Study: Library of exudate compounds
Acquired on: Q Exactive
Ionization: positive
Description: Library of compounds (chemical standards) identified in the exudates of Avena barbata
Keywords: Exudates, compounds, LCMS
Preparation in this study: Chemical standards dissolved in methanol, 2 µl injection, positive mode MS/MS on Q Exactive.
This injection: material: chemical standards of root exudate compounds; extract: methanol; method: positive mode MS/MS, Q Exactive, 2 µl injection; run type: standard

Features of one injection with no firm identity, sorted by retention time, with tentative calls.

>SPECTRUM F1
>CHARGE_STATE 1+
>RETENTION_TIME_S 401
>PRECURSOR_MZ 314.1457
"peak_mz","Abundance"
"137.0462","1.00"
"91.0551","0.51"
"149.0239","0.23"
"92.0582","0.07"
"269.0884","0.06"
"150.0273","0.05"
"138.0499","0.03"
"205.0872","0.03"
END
Low-mass fragments fit 137.0462 C5H5N4O+, 91.0551 C7H7+. Commonly read as 91.0551 (benzyl or tropylium), though other structures fit. No formula scored well. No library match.

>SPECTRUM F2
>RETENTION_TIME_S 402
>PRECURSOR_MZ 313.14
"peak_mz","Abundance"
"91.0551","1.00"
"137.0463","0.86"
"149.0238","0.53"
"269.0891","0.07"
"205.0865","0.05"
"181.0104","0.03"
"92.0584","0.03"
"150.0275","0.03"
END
Low-mass fragments fit 137.0463 C5H5N4O+, 91.0551 C7H7+. Commonly read as 91.0551 (benzyl or tropylium), though other structures fit. No formula scored well. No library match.

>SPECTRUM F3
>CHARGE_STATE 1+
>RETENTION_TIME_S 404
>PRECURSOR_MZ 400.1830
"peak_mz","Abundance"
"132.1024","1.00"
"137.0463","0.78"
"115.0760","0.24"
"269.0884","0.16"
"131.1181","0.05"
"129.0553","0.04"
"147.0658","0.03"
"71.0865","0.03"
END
Low-mass fragments fit 137.0463 C5H5N4O+, 132.1024 C6H14NO2+, 131.1181 C6H15N2O+, 115.0760 C6H11O2+. No formula scored well. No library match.

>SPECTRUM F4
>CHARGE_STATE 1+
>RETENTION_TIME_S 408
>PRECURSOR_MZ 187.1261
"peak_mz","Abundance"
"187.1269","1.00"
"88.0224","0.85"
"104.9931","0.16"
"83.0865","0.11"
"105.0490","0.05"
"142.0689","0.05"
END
No formula scored well. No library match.

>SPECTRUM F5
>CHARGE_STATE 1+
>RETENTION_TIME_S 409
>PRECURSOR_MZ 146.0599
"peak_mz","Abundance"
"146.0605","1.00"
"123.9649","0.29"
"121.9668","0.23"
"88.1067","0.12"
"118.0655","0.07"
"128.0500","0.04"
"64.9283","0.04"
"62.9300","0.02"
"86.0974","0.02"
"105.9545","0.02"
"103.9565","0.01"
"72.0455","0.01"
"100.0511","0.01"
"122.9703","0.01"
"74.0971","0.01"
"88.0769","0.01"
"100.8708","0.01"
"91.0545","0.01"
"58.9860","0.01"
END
Low-mass fragments fit 128.0500 C9H6N+, 118.0655 C8H8N+. No formula scored well. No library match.

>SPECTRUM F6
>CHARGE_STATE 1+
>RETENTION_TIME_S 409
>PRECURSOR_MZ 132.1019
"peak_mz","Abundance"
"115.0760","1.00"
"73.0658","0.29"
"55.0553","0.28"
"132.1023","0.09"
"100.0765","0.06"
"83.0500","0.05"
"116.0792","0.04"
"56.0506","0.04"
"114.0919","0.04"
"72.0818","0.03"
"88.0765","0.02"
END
Low-mass fragments fit 115.0760 C6H11O2+, 100.0765 C5H10NO+. No formula scored well. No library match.

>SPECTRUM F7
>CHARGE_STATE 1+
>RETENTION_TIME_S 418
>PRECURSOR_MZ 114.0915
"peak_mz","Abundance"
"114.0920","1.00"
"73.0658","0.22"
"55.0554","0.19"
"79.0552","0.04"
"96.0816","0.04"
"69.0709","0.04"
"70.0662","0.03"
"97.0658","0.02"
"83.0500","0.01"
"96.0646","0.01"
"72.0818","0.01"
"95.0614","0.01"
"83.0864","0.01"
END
Low-mass fragments fit 96.0816 C6H10N+, 83.0500 C5H7O+. No formula scored well. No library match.

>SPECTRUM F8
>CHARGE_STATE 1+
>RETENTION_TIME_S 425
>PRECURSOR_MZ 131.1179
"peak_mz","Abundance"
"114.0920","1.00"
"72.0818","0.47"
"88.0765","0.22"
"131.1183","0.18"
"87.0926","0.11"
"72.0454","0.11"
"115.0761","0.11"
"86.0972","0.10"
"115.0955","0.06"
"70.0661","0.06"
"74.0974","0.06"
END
Low-mass fragments fit 114.0920 C6H12NO+, 88.0765 C4H10NO+, 87.0926 C4H11N2+, 86.0972 C5H12N+. No formula scored well. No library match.

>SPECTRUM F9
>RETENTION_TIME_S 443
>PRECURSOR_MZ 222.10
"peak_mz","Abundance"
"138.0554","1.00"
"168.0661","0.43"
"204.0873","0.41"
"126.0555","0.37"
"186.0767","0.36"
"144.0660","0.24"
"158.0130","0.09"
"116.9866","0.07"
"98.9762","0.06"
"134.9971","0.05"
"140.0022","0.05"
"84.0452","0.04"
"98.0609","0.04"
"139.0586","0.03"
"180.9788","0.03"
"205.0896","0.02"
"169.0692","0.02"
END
Low-mass fragments fit 168.0661 C8H10NO3+. No formula scored well. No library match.

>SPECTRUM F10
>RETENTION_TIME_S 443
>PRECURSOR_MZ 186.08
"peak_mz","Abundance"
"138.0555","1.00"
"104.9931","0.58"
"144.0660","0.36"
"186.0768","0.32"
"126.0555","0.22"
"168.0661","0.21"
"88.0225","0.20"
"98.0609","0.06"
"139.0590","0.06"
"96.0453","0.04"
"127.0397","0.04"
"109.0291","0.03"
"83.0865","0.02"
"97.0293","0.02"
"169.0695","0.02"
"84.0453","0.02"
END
No formula scored well. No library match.

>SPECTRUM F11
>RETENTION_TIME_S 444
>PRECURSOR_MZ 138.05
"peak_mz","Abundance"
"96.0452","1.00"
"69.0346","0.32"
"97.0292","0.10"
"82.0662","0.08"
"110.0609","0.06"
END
No formula scored well. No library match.

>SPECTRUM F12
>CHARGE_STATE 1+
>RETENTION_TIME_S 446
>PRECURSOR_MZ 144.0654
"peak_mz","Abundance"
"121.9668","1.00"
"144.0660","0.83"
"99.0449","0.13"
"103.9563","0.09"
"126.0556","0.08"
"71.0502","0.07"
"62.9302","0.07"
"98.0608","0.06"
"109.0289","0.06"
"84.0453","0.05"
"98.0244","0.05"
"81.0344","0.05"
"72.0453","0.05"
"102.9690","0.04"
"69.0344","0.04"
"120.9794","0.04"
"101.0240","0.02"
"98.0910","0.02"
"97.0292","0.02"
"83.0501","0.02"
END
Low-mass fragments fit 126.0556 C6H8NO2+, 99.0449 C5H7O2+, 98.0608 C5H8NO+, 98.0244 C4H4NO2+, 84.0453 C4H6NO+, 81.0344 C5H5O+. No formula scored well. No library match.

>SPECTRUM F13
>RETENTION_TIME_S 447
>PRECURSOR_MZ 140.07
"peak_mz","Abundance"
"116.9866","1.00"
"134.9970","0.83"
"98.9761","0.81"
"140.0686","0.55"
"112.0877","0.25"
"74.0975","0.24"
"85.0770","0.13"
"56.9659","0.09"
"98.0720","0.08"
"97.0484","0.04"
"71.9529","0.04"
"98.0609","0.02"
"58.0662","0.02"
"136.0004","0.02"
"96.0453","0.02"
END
Low-mass fragments fit 98.0720 C4H8N3+. No formula scored well. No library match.

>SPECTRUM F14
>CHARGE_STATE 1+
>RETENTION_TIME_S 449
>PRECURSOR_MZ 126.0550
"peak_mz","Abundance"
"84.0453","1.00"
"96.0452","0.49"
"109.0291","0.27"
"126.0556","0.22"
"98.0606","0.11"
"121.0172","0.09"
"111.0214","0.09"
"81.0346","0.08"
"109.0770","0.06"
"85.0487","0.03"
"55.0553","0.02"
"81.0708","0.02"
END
Low-mass fragments fit 109.0291 C6H5O2+, 98.0606 C5H8NO+, 96.0452 C5H6NO+. No formula scored well. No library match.

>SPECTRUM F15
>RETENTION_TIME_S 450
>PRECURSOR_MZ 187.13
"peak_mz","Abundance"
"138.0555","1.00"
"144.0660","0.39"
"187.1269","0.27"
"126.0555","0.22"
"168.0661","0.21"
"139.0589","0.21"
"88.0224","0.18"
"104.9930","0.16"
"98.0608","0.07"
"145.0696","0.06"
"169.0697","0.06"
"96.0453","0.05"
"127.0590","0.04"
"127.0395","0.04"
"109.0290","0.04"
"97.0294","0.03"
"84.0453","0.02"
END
No formula scored well. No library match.

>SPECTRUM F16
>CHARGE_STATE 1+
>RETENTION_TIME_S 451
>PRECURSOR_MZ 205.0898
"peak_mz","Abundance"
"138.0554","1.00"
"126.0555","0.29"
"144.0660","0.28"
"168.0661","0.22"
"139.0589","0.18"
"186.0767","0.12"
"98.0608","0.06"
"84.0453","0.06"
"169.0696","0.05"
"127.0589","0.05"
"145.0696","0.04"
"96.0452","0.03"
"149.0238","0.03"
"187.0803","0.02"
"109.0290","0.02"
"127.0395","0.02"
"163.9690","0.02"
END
No formula scored well. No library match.

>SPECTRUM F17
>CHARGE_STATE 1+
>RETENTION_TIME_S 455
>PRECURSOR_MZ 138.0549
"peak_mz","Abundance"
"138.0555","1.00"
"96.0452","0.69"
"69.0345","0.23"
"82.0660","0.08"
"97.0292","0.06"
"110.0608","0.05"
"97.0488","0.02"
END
Low-mass fragments fit 110.0608 C6H8NO+, 97.0292 C5H5O2+, 96.0452 C5H6NO+, 82.0660 C5H8N+. No formula scored well. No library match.

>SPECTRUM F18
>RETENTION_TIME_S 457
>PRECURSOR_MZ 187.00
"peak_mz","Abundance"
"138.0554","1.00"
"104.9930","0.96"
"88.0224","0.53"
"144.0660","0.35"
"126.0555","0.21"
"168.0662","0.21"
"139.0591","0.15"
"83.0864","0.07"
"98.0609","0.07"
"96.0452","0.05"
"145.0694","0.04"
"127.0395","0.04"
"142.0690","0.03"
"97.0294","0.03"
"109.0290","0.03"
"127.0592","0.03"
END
No formula scored well. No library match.

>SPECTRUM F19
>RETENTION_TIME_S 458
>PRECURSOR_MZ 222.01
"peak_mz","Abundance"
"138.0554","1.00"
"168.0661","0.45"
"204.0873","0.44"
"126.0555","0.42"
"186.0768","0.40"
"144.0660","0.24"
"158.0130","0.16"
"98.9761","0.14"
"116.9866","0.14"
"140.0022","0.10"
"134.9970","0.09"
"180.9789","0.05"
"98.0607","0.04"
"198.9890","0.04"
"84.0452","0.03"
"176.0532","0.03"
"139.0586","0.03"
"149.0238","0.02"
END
No formula scored well. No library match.
